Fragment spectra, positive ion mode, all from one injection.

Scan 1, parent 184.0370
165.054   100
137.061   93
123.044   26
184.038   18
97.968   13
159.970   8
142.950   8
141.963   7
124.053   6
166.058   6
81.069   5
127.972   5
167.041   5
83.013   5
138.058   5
Ion formula C9H7NNaO2+; adduct and structure open. This ion alone may not settle the call. Some main peaks are unassigned, so the spectrum may be mixed. It comes off at 1.8 min.

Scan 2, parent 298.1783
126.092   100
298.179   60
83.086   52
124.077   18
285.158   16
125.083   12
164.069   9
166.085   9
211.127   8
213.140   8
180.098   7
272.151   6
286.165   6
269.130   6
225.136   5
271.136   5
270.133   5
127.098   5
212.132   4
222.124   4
Fragments with one fitting formula: 126.092 C7H12NO+, 83.086 C6H11+. It comes off at 3.7 min.

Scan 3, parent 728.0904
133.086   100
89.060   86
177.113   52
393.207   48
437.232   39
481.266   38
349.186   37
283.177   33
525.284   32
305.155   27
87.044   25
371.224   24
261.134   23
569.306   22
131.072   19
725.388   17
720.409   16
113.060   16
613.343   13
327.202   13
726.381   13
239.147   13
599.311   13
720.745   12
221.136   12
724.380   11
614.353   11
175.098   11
Fragments with one fitting formula: 113.060 C6H9O2+, 89.060 C4H9O2+, 87.044 C4H7O2+. It comes off at 3.7 min.

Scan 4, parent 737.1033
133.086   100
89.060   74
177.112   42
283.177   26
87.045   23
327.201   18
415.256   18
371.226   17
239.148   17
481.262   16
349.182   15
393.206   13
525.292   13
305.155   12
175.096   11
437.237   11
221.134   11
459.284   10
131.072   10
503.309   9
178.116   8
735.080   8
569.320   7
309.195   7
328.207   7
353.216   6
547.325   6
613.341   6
Fragments with one fitting formula: 133.086 C6H13O3+, 89.060 C4H9O2+. It comes off at 3.7 min.

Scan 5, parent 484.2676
162.113   100 (C7H16NO3+)
299.258   20 (C18H35O3+ loss of C3H8NO6P)
426.193   16
427.188   10
95.086   8 (C7H11+)
221.151   8
300.267   7
355.134   7
482.225   7
419.500   7
466.278   6
163.114   6
131.085   6 (C10H11+)
427.313   6
126.094   6
448.324   6
129.068   5
173.132   5 (C13H17+)
379.245   5
98.985   5 (H4O4P+)
253.209   5
128.079   5
218.121   5
300.160   4
170.174   4
257.779   4
413.755   4
177.050   4
Likely the lipid LPS 15:0 (C21H42NO9P, [M+H]+). A better scan would help confirm this. It comes off at 5.2 min.

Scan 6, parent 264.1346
135.092   100 (C8H11N2+ loss of C5H7NO3)
264.134   100 (precursor)
120.082   45 (C8H10N+ loss of C5H8N2O3)
116.070   39 (C5H10NO2+ loss of C8H8N2O)
166.082   21
104.060   10
86.097   9 (C5H12N+ loss of C8H6N2O3)
143.116   8
194.049   6
141.049   6
196.114   5
224.125   5
87.044   5 (C4H7O2+ loss of C9H11N3O)
149.096   5 (C10H13O+ loss of C3H5N3O2)
214.951   5
203.072   5
85.085   5
85.029   4 (C4H5O2+ loss of C9H13N3O)
150.071   4
158.070   4
233.112   4
Ion formula probably C13H18N3O3+. This ion alone may not settle the call. It comes off at 2.3 min.

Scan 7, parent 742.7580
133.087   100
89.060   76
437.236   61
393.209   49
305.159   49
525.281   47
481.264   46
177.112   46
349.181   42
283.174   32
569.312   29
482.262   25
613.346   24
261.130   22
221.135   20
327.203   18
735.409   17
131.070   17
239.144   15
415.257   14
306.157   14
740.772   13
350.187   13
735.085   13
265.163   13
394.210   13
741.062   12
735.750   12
Fragments with one fitting formula: 133.087 C6H13O3+, 89.060 C4H9O2+. It comes off at 3.7 min.

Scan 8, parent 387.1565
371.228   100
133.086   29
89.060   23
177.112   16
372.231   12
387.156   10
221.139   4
Fragments with one fitting formula: 133.086 C6H13O3+, 89.060 C4H9O2+. It comes off at 2.5 min.

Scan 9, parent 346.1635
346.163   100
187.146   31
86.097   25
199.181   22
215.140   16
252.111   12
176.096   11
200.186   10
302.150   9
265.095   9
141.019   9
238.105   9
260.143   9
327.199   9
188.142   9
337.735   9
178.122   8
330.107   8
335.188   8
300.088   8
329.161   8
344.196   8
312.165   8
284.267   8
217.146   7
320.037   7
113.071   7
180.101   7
Fragments with one fitting formula: 141.019 C6H5O4+, 113.071 C5H9N2O+, 86.097 C5H12N+. It comes off at 2.7 min.

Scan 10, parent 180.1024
180.102   100 (precursor)
120.081   19 (C8H10N+ loss of C2H4O2)
121.090   16 (C8H11N+•)
138.090   13
124.080   3
123.120   2
135.119   2
147.075   2
95.050   2 (C6H7O+ loss of C4H7NO)
119.069   2
135.098   2
134.094   1
137.112   1
107.072   1
110.089   1
118.065   1 (C8H8N+ loss of C2H6O2)
81.071   1 (C6H9+ loss of C4H5NO2)
150.090   1
136.112   1 (C9H14N+ loss of CO2)
C10H14NO2+; most likely C10H13NO2 as [M+H]+. No structure assigned. Class: Pyridines and derivatives. A better scan would help confirm this. It comes off at 4.8 min.

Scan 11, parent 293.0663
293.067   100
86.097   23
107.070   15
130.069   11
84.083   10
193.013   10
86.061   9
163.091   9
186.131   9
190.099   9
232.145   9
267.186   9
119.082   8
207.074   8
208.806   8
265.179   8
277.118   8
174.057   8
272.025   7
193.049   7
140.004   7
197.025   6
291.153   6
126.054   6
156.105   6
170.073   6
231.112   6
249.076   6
Losses from the precursor: CO2 to 249.076. Fragments with one fitting formula: 119.082 C4H11N2O2+, 107.070 C4H11O3+, 86.097 C5H12N+, 86.061 C4H8NO+. It comes off at 1.4 min.

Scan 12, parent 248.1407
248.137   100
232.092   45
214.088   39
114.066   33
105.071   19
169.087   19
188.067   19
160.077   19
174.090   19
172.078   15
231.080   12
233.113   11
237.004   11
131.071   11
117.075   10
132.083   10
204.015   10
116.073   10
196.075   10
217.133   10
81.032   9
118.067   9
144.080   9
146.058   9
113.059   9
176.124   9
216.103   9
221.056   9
Fragments with one fitting formula: 169.087 C9H13O3+, 114.066 C4H8N3O+, 105.071 C8H9+. It comes off at 2.0 min.

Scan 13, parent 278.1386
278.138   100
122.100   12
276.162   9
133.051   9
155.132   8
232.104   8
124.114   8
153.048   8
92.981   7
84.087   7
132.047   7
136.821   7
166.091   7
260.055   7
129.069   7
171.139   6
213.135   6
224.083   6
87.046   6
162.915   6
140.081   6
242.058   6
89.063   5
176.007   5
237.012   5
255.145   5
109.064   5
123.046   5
Ion formula probably C15H20NO4+. This ion alone may not settle the call. It comes off at 2.1 min.

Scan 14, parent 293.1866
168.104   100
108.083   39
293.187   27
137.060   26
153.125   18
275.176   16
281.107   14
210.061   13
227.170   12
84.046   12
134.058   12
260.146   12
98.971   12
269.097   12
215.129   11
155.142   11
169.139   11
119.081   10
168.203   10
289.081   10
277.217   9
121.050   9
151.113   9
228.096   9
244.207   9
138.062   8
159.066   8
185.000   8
Ion formula probably C16H25N2O3+. It comes off at 4.6 min.

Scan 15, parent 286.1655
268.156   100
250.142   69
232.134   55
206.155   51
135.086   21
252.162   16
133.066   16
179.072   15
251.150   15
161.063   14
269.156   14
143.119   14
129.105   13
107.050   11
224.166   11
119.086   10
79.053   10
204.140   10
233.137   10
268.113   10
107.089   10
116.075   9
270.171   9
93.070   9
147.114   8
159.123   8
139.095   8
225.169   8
Ion formula probably C14H24NO5+. It comes off at 2.4 min.

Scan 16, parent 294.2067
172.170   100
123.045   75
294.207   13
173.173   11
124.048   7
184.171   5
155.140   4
Tentative formulas, best first: C17H28NO3+ (score 0.64, explains 40%). The first would be C17H27NO3 as [M+H]+. Assuming C17H28NO3+: peaks explained: 184.171 C11H22NO+, 172.170 C10H22NO+, 123.045 C7H7O2+. It comes off at 5.0 min.

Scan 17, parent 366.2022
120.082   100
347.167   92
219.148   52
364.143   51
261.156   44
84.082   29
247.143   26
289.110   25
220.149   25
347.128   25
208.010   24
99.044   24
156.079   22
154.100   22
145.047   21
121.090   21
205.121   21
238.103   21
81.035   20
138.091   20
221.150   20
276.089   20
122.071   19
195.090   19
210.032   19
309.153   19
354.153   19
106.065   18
Ion formula probably C18H28N3O5+. A better scan would help confirm this. It comes off at 2.3 min.

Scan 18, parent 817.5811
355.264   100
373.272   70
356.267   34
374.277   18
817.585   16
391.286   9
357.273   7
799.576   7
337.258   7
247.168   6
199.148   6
Ion formula C48H81O10+; adduct and structure open. It comes off at 4.7 min.

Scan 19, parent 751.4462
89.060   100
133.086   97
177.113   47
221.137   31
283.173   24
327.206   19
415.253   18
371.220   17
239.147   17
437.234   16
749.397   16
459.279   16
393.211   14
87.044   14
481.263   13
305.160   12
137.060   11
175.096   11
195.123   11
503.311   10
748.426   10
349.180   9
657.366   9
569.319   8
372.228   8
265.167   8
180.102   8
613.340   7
Fragments with one fitting formula: 137.060 C8H9O2+, 133.086 C6H13O3+, 89.060 C4H9O2+, 87.044 C4H7O2+. It comes off at 3.7 min.

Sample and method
Organism or sample type: Homo sapiens
Mass spectrometer: maXis
Study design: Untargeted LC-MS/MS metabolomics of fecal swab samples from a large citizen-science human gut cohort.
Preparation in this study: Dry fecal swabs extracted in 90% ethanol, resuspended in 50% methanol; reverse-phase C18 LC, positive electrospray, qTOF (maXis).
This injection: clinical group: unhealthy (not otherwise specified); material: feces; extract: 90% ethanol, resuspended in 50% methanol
Study: AmericanGut3K dataset
Repository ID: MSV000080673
